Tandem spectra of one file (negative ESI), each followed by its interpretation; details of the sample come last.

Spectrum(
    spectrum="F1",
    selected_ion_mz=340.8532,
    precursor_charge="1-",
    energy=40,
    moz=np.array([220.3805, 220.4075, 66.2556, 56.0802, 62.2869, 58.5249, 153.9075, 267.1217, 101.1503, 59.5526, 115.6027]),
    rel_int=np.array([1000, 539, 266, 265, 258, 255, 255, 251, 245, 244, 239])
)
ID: Likely inorganic or metal-containing ion. This scan alone may not settle the call. RT = 18 s

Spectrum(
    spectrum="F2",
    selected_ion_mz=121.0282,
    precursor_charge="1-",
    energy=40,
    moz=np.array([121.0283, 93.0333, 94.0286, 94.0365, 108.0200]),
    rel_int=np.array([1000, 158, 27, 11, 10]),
    annotation=["precursor", "C6H5O-", "", "", ""]
)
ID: Ion formula probably C7H5O2-. This ion alone may not settle the call. RT = 18 s

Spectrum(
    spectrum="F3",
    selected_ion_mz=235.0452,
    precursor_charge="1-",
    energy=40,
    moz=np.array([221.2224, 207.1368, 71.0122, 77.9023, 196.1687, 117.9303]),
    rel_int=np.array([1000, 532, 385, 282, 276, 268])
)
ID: Ion formula probably C8H11O8-. This ion alone may not settle the call. Some main peaks are unassigned, so the spectrum may be mixed. RT = 19 s

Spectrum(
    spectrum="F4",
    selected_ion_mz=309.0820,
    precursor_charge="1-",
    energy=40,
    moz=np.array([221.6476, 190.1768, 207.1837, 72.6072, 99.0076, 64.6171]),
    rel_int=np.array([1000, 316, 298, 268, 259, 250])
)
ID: Ion formula probably C11H17O10-. This ion alone may not settle the call. Some main peaks are unassigned, so the spectrum may be mixed. The spectrum may be mixed. RT = 19 s

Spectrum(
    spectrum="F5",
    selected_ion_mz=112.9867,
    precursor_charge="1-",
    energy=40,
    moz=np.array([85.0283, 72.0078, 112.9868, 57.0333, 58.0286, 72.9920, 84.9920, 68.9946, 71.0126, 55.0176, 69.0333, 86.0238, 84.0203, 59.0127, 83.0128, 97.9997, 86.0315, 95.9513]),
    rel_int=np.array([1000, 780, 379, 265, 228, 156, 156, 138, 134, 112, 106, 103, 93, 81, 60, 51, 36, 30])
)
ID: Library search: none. No confident formula. The spectrum may be mixed. RT = 20 s

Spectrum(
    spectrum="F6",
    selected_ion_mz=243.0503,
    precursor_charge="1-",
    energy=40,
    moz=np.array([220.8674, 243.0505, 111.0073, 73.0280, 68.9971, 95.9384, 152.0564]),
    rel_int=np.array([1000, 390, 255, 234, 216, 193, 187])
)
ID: The ion is C10H11O7-. This scan alone may not settle the call. The spectrum may be mixed. RT = 20 s

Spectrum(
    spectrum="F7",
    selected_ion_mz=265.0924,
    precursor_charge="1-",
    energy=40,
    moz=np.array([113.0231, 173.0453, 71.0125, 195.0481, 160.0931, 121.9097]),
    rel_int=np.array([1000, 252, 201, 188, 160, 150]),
    annotation=["C5H5O3-", "C7H9O5-", "C3H3O2-", "", "", ""]
)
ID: Ion formula probably C10H17O8-. The spectrum may be mixed. RT = 20 s

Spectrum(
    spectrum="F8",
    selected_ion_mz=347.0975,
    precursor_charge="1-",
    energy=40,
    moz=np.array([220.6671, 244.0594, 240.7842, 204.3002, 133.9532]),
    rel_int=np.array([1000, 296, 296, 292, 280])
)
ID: Ion formula probably C14H19O10-. This scan alone may not settle the call. Some main peaks are unassigned, so the spectrum may be mixed. RT = 20 s

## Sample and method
Species: Edwardsiella tarda
Instrument: Agilent 6470A
This injection: medium: M9 minimal medium; treatment: exogenous L-arginine; material: Bacterial cells; time: 5 h; strain: ATCC 15947; sample source: Wild-type
Study: Impact of Exogenous Arginine Addition on the Bacterial Metabolome
